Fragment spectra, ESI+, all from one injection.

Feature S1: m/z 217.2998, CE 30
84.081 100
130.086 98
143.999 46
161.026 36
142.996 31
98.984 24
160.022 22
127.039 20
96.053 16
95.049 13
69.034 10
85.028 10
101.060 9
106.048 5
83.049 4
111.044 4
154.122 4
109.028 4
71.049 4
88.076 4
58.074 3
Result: Not annotated. Retention 530 s.

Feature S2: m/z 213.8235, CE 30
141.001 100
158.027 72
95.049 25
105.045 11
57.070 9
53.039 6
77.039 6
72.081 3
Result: Unassigned. The spectrum may be mixed. Retention 509 s.

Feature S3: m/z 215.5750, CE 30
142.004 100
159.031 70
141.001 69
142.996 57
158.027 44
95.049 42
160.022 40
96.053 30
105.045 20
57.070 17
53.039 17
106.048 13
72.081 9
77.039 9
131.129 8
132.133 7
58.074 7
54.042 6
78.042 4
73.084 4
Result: Unassigned. Retention 522 s.

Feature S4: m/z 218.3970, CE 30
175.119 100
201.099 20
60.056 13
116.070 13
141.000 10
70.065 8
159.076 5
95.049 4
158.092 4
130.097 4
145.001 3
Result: No confident match or formula. Retention 511 s.

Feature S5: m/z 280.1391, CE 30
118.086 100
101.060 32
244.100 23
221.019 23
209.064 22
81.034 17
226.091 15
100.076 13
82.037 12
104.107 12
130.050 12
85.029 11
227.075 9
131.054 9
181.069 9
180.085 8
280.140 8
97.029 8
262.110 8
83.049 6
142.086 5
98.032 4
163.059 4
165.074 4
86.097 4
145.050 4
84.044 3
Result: Losses from the precursor: C6H10O5 to 118.086, C6H8O6 to 104.107, C6H12O6 to 100.076. By mass alone: 130.050 C5H8NO3+, 118.086 C5H12NO2+, 104.107 C5H14NO+, 101.060 C5H9O2+, 100.076 C5H10NO+, 85.029 C4H5O2+, 83.049 C5H7O+. Ranked ion formulas (unconfirmed): C11H22NO7+ (53% of fragment height). Retention 515 s.

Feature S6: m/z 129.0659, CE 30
83.060 100 C4H7N2+ (loss of CH2O2)
129.066 38 precursor
61.011 5
84.081 4
Result: Likely formula C5H8N2O2 ([M+H]+, ion C5H9N2O2+). Likely class: Carboxylic acids and derivatives. Retention 394 s.

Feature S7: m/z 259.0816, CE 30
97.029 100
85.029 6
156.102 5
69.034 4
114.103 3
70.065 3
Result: Losses from the precursor: C6H10O5 to 97.029. Ranked ion formulas (unconfirmed): C11H15O7+ (46% of fragment height). The first would be C11H14O7 as [M+H]+. Assuming C11H15O7+: fragment formulas: 97.029 C5H5O2+, 85.029 C4H5O2+, 69.034 C4H5O+. Retention 501 s.

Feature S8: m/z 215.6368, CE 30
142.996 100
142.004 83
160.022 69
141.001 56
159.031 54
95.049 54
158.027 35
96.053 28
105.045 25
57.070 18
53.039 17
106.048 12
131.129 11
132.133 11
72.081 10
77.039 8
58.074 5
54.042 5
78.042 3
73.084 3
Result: Unassigned. Retention 522 s.

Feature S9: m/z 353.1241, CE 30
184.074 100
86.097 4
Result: Ranked ion formulas (unconfirmed): C9H27N2O8P2+ (81% of fragment height). Retention 540 s.

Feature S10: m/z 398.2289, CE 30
161.096 100 C11H13O+
181.098 67 C9H13N2O2+
84.045 53 C4H6NO+
130.050 47 C5H8NO3+
335.160 47 C17H23N2O5+ (loss of C2H9NO)
129.066 41 C5H9N2O2+
353.171 39 C17H25N2O6+ (loss of C2H7N)
189.091 37 C12H13O2+
206.117 33 C12H16NO2+
214.127 31
224.128 27 C12H18NO3+
98.060 26 C5H8NO+
147.077 24 C5H11N2O3+
209.092 16 C10H13N2O3+
101.071 15 C4H9N2O+
133.101 10 C10H13+
178.123 9 C11H16NO+
317.152 9
136.076 8 C8H10NO+
182.081 8 C9H12NO3+
336.144 8
116.071 7 C5H10NO2+
83.060 7 C4H7N2+
207.101 7
163.112 7 C11H15O+
289.156 7 C16H21N2O3+
210.076 6 C10H12NO4+
102.055 6 C4H8NO2+
Result: Best ion formula, uncertain: C19H32N3O6+. Likely class: Carboxylic acids and derivatives. Retention 452 s.

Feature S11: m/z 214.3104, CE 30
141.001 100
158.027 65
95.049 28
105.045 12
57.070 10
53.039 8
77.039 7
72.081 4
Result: Unassigned. The spectrum may be mixed. Retention 530 s.

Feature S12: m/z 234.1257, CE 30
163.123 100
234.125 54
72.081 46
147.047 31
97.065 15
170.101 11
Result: By mass alone: 163.123 C10H15N2+, 97.065 C6H9O+, 72.081 C4H10N+. Retention 422 s.

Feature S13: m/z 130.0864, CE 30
84.045 100 C4H6NO+ (loss of C2H6O)
Result: [M+H]+ of C6H11NO2; best candidate, uncertain: Pipecolic acid, O=C(O)C1CCCCN1. The spectrum may be mixed. Retention 900 s.
Ranked candidates for C6H11NO2 [M+H]+: Pipecolic acid, O=C(O)C1CCCCN1: 0.65; none of these: 0.35

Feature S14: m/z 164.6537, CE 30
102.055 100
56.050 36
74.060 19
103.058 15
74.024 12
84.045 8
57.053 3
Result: Not annotated. The spectrum may be mixed. Retention 560 s.

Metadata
Sample origin: Arabidopsis thaliana
Acquired on: Thermo Q Exactive HF hybrid Orbitrap
Sample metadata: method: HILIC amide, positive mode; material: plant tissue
Title: Arabidopsis Nit1 knockout metabolomics
Accession: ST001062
